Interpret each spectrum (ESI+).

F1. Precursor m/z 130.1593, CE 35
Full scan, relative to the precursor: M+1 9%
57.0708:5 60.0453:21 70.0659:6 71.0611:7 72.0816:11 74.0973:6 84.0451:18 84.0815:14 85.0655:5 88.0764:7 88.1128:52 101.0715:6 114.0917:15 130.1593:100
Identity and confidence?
Ion formula C8H20N+; adduct and structure open. Retention 13.3 min.

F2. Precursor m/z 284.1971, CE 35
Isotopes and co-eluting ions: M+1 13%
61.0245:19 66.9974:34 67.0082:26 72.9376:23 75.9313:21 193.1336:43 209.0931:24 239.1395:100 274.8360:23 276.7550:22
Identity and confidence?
Tentative composition C14H26N3O3+. A better scan would help confirm this. Retention 13.2 min.

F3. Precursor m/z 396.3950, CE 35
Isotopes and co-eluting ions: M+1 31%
59.0612:100[C2H7N2+] 61.9270:4 61.9768:3 62.0119:3 75.9203:3 126.0550:4 138.0553:13 142.9740:4 168.0657:4 189.0726:3
Identity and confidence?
Tentative composition C24H50N3O+. This ion alone may not settle the call. Confidence 0.70. Retention 13.1 min.

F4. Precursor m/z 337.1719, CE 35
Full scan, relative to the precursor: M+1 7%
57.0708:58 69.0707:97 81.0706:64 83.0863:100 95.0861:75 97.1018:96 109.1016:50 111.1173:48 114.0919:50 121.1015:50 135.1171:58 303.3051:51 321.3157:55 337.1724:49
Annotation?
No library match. Tentative formulas, best first: C12H25N4O7+, score 0.58. If right, neutral C12H24N4O7, [M+H]+. Under C12H25N4O7+: main product ions: 135.1171 C10H15+, 121.1015 C9H13+, 114.0919 C6H12NO+, 111.1173 C8H15+, 109.1016 C8H13+, 97.1018 C7H13+, 95.0861 C7H11+, 83.0863 C6H11+, 81.0706 C6H9+, 69.0707 C5H9+, 57.0708 C4H9+. Retention 13.3 min.

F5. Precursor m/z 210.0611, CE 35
66.8855:20 66.9129:19 68.0260:18 70.0315:16 75.8771:18 75.9015:17 102.9178:16 115.9897:17 128.8339:16 129.0187:100[C5H5O4+ loss of CH7NO3] 139.0030:25 147.0294:22[C5H7O5+ loss of CH5NO2] 157.0135:20[C6H5O5+ loss of 2 H2O + NH3] 164.0710:26
Which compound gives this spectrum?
Tentatively Citric acid, O=C(O)CC(O)(CC(=O)O)C(=O)O or a related isomer (C6H8O7, [M+NH4]+). Confidence 0.63. Retention 13.2 min.
Structure candidates for C6H8O7 [M+NH4]+, most likely first: Citric acid, O=C(O)CC(O)(CC(=O)O)C(=O)O 43%; something else 57%

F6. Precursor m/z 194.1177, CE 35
58.0660:4[C3H8N+ loss of C8H8O2] 70.0659:4 71.0738:8 72.0816:100[C4H10N+ loss of C7H6O2] 73.0847:3 84.0814:5[C5H10N+ loss of C6H6O2] 123.0114:62 129.0187:3 135.0443:23[C8H7O2+ loss of C3H9N] 147.0808:14[C10H11O+ loss of CH5NO] 148.0396:4 163.0394:7 176.9617:4 194.1179:44[C11H16NO2+ precursor]
Which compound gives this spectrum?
Tentative composition C11H16NO2+. The call may need more than this one scan. Confidence 0.84. The spectrum may be mixed. Retention 13.1 min.

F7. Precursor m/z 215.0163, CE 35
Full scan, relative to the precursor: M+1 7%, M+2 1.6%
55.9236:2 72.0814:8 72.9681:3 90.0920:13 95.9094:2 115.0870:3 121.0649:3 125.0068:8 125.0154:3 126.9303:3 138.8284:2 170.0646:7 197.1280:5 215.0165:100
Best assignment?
Ion formula C6H8NaO7+; adduct and structure open. This ion alone may not settle the call. Retention 13.2 min.

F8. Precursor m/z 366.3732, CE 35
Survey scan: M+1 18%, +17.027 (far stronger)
57.0708:48[C4H9+] 69.0706:56[C5H9+] 71.0863:52[C5H11+] 83.0862:51[C6H11+] 95.0861:45[C7H11+] 97.0652:46[C6H9O+] 97.1018:100[C7H13+] 100.0764:48[C5H10NO+] 111.1174:45[C8H15+] 135.1174:53[C10H15+] 203.8750:58 304.8675:81 349.3480:44[C24H45O+ loss of NH3] 366.3746:89[C24H48NO+ precursor]
Best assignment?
Probably FA 24:1 amide, C24H47NO, as [M+H]+. Confidence 0.71. Retention 13.1 min.

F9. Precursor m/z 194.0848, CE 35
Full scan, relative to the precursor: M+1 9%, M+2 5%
58.0660:2[C3H8N+ loss of C4H8O3S] 59.0500:2 71.0738:4 72.0815:48[C4H10N+ loss of C3H6O3S] 84.0814:2 123.0114:26[C3H7O3S+ loss of C4H9N] 129.0186:1 135.0443:12 141.0215:1 147.0806:6 148.0393:2 163.0391:3 176.9617:3 194.0848:100[C7H16NO3S+ precursor]
Best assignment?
Tentatively 3-[2-hydroxypropyl(methyl)amino]propane-1-sulfonic acid, CC(O)CN(C)CCCS(=O)(=O)O or a related isomer (C7H17NO4S, [M+H-H2O]+). Confidence 0.50. Retention 13.0 min.
Structure candidates for C7H17NO4S [M+H-H2O]+, most likely first: 3-[2-hydroxypropyl(methyl)amino]propane-1-sulfonic acid, CC(O)CN(C)CCCS(=O)(=O)O 27%; C[N+](C)(CCO)CCCS(=O)(=O)[O-] 3%; something else 70%

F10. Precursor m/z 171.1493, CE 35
72.0452:16[C3H6NO+ loss of C6H13N] 83.0862:5[C6H11+ loss of C3H8N2O] 89.0716:22[C3H9N2O+ loss of C6H10] 108.0813:2 125.1077:100[C7H13N2+ loss of C2H6O] 126.0916:5[C7H12NO+ loss of C2H7N] 126.1109:5 142.0866:3 153.1026:2 154.0865:9 171.1495:47[C9H19N2O+ precursor]
Which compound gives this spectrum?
Likely formula C9H18N2O ([M+H]+, ion C9H19N2O+). Confidence 0.81. The spectrum may be mixed. Retention 13.1 min.

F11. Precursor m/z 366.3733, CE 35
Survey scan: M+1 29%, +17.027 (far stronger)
57.0707:62[C4H9+] 69.0706:52[C5H9+] 71.0863:49[C5H11+] 81.0705:53[C6H9+] 83.0862:68[C6H11+] 95.0861:51[C7H11+] 97.1017:100[C7H13+] 130.0505:45 135.1170:43[C10H15+] 149.1327:52[C11H17+] 168.0661:44 327.1211:77 349.3467:43[C24H45O+ loss of NH3] 366.3733:72[C24H48NO+ precursor]
What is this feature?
A weak lead: FA 24:1 amide, C24H47NO, [M+H]+. Confidence 0.58. Retention 13.3 min.

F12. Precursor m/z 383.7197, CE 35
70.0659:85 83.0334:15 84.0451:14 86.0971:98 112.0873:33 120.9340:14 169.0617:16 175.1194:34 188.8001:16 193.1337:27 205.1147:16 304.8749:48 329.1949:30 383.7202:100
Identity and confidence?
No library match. No formula scored well. By mass alone: 169.0617 C7H9N2O3+, 112.0873 C5H10N3+, 86.0971 C5H12N+, 84.0451 C4H6NO+, 70.0659 C4H8N+. Possible markers: 86.0971 (leucine or isoleucine immonium), 70.0659 (proline immonium). The spectrum may be mixed. Retention 13.1 min.

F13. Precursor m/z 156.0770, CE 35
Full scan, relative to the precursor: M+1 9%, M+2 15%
72.0815:2 83.0610:3 86.0605:3 91.9020:3 95.0608:7[C5H7N2+ loss of CH3NO2] 110.0717:100[C5H8N3+ loss of CH2O2] 111.0558:3 112.0873:2 139.0842:2 156.0769:25[C6H10N3O2+ precursor]
Identity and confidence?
[M+H]+ of C6H9N3O2; probably histidine, NC(Cc1c[nH]cn1)C(=O)O or a near isomer. Class: Carboxylic acids and derivatives. Confidence 0.81. Retention 13.1 min.
Structure candidates for C6H9N3O2 [M+H]+, most likely first: histidine, NC(Cc1c[nH]cn1)C(=O)O 44%; something else 56%

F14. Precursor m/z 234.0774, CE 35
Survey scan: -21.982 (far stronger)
62.0291:7 95.0610:11 110.0175:7 112.0739:16[C4H11NNaO+ loss of C3H6O3S] 132.1728:7 144.9932:97[C3H6NaO3S+ loss of C4H11NO] 198.2271:6 234.0775:100[C7H17NNaO4S+ precursor]
What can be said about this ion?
Tentative composition C7H17NNaO4S+. A better scan would help confirm this. Confidence 0.82. Retention 13.2 min.
Structure candidates for C7H17NO4S [M+Na]+, most likely first: C[N+](C)(CCO)CCCS(=O)(=O)[O-] 18%; something else 82%

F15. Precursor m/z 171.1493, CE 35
66.9465:2 72.0451:19[C3H6NO+ loss of C6H13N] 75.9895:2 83.0861:4 89.0716:28[C3H9N2O+ loss of C6H10] 108.0813:3 114.0914:4 125.1077:100[C7H13N2+ loss of C2H6O] 126.0917:5[C7H12NO+ loss of C2H7N] 126.1114:2 142.0867:4 154.0864:7 171.1494:46[C9H19N2O+ precursor]
Identity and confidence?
Likely formula C9H18N2O ([M+H]+, ion C9H19N2O+). Confidence 0.81. The spectrum may be mixed. Retention 13.2 min.

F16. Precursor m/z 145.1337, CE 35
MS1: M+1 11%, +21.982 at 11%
50.0383:11 66.8875:16 86.0972:100[C5H12N+ loss of C2H5NO] 128.1072:67[C7H14NO+ loss of NH3] 145.1337:65[C7H17N2O+ precursor]
Annotation?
Likely formula C7H16N2O ([M+H]+, ion C7H17N2O+). Confidence 0.80. Retention 13.1 min.

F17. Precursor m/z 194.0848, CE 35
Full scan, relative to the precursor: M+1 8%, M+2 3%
58.0660:1 59.0500:2 71.0738:5 72.0816:50[C4H10N+ loss of C3H6O3S] 73.0849:2 84.0815:3[C5H10N+ loss of C2H6O3S] 123.0115:28[C3H7O3S+ loss of C4H9N] 135.0444:12 147.0807:6 148.0394:2 149.0237:2 163.0391:3 176.9621:1 194.0849:100[C7H16NO3S+ precursor]
What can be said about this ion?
Tentatively 3-[2-hydroxypropyl(methyl)amino]propane-1-sulfonic acid, CC(O)CN(C)CCCS(=O)(=O)O or a related isomer (C7H17NO4S, [M+H-H2O]+). Confidence 0.50. Retention 13.2 min.
Structure candidates for C7H17NO4S [M+H-H2O]+, most likely first: 3-[2-hydroxypropyl(methyl)amino]propane-1-sulfonic acid, CC(O)CN(C)CCCS(=O)(=O)O 27%; C[N+](C)(CCO)CCCS(=O)(=O)[O-] 3%; something else 70%

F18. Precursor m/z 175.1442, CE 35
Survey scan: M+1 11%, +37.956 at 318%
60.0566:8 70.0660:24[C4H8N+ loss of C4H11NO2] 84.0815:98[C5H10N+ loss of C3H9NO2] 112.0763:7[C6H10NO+ loss of C2H9NO] 114.0559:8 116.0712:16[C5H10NO2+ loss of C3H9N] 118.0869:8[C5H12NO2+ loss of C3H7N] 129.0184:18 130.0324:8 130.0866:100[C6H12NO2+ loss of C2H7N] 130.1231:16[C7H16NO+ loss of CH3NO] 139.0029:14 158.0821:7 175.1444:59[C8H19N2O2+ precursor]
What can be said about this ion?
Likely formula C8H18N2O2 ([M+H]+, ion C8H19N2O2+). Confidence 0.77. Retention 13.0 min.
Structure candidates for C8H18N2O2 [M+H]+, most likely first: N6,N6-Dimethyllysine, CN(C)CCCCC(N)C(=O)O 36%; 2-amino-6-(ethylamino)hexanoic acid, CCNCCCCC(N)C(=O)O 5%; something else 59%

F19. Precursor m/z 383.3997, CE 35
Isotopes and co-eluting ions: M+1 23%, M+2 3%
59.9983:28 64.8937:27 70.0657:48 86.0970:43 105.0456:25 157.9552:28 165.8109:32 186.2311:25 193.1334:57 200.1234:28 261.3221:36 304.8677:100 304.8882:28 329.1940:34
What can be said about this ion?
Tentative composition C24H51N2O+. This ion alone may not settle the call. Some main peaks are unassigned, so the spectrum may be mixed. Retention 13.3 min.

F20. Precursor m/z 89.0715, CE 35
60.0757:10 61.9201:13 61.9260:11 70.0659:37 72.0451:100[C3H6NO+ loss of NH3] 72.0815:32 89.0716:18[C3H9N2O+ precursor]
What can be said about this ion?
Likely formula C3H8N2O ([M+H]+, ion C3H9N2O+). Confidence 0.84. The spectrum may be mixed. Retention 13.1 min.
Structure candidates for C3H8N2O [M+H]+, most likely first: 1,1-Dimethylurea, CN(C)C(N)=O 8%; beta-alaninamide, NCCC(N)=O 6%; alaninamide, CC(N)C(N)=O 4%; something else 82%

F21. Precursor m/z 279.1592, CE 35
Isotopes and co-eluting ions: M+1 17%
57.0707:6[C4H9+] 149.0236:100[C8H5O3+ loss of C8H18O] 150.0268:4
What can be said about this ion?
Likely formula C16H22O4 ([M+H]+, ion C16H23O4+). Confidence 0.99. Retention 13.2 min.
Structure candidates for C16H22O4 [M+H]+, most likely first: Dibutyl phthalate, CCCCOC(=O)c1ccccc1C(=O)OCCCC 30%; Diisobutyl phthalate, CC(C)COC(=O)c1ccccc1C(=O)OCC(C)C 11%; something else 59%

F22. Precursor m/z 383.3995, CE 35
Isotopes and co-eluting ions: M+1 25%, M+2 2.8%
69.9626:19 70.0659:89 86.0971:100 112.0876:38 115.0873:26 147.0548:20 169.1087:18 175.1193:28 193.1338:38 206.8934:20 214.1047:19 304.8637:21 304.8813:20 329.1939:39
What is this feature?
Tentative composition C24H51N2O+. This ion alone may not settle the call. Retention 13.1 min.

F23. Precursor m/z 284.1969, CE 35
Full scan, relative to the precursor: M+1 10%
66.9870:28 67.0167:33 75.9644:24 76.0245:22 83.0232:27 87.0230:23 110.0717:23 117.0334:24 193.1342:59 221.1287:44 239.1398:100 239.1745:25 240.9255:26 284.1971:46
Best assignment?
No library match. Tentative formulas, best first: C14H26N3O3+, score 0.69. If right, neutral C14H25N3O3, [M+H]+. Under C14H26N3O3+: fragments: 239.1398 C12H19N2O3+, 221.1287 C12H17N2O2+, 193.1342 C11H17N2O+, 117.0334 C8H5O+, 110.0717 C5H8N3+. Mass differences fit C2H7N to 239.1398, C3H9NO2 to 193.1342. Retention 13.1 min.

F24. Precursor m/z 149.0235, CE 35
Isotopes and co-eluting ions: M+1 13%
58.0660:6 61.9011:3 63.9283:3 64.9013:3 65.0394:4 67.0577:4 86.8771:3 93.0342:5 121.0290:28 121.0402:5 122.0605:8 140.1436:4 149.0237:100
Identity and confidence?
Ion formula C8H5O3+; adduct and structure open. Retention 13.2 min.

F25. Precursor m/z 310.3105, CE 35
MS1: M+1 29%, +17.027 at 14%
57.0707:53[C4H9+] 69.0706:53[C5H9+] 83.0863:64[C6H11+] 84.0814:60[C5H10N+] 95.0861:57[C7H11+] 97.1017:75[C7H13+] 100.0762:36[C5H10NO+] 128.0708:43 129.0742:46 135.1170:44[C10H15+ loss of C10H25NO] 226.1270:100 274.1479:34 293.2840:45 310.3112:86[C20H40NO+ precursor]
Identity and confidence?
Ion formula C20H40NO+; adduct and structure open. Confidence 0.99. Retention 13.2 min.

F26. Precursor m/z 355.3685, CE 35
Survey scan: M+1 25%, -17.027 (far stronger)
57.0708:37[C4H9+] 69.0707:31[C5H9+] 71.0863:25[C5H11+] 81.0706:28[C6H9+] 83.0863:46[C6H11+] 95.0862:29[C7H11+] 97.1018:36[C7H13+] 109.1018:27[C8H13+] 111.1174:29[C8H15+] 135.1170:30[C10H15+] 149.1332:23[C11H17+] 303.3054:36 321.3156:33 338.3426:100[C22H44NO+ loss of NH3]
Best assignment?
A weak lead: FA 22:1 amide, C22H43NO, [M+NH4]+. Confidence 0.83. Retention 13.2 min.

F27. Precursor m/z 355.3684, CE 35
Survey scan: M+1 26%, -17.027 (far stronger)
57.0707:29[C4H9+] 69.0707:52[C5H9+] 71.0863:28[C5H11+] 81.0706:26[C6H9+] 83.0862:60[C6H11+] 91.0581:27 95.0862:42[C7H11+] 97.1018:66[C7H13+] 111.1174:27[C8H15+] 114.0917:23[C6H12NO+] 135.1168:31[C10H15+] 303.3051:32 321.3155:49 338.3423:100[C22H44NO+ loss of NH3]
Best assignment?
Likely formula C22H43NO ([M+NH4]+, ion C22H47N2O+). Confidence 0.81. Retention 13.0 min.

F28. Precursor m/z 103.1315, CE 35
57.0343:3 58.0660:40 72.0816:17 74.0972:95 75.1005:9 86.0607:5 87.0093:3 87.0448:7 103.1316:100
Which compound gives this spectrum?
[M+H]+ of C6H15N; best candidate, uncertain: Triethylamine, CCN(CC)CC. Class: Organonitrogen compounds. The selected precursor is its M+1 isotope peak. Confidence 0.64. Retention 13.3 min.

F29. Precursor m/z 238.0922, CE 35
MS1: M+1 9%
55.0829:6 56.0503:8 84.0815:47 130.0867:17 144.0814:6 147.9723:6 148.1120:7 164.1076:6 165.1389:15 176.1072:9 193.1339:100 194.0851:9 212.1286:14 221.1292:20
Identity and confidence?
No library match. No formula scored well. By mass alone: 164.1076 C10H14NO+, 144.0814 C10H10N+, 130.0867 C6H12NO2+, 84.0815 C5H10N+. Possible markers: 84.0815 (lysine or pipecolate immonium). Retention 13.2 min.

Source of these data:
Organism: Bacteroides thetaiotaomicron
Acquired on: Thermo Q-Exactive HF
Sample: treatment: 13C-labelled inulin tracer; strain: ATCC 29148; time: 24 h; material: microbial cells; method: HILIC-HRMS
Data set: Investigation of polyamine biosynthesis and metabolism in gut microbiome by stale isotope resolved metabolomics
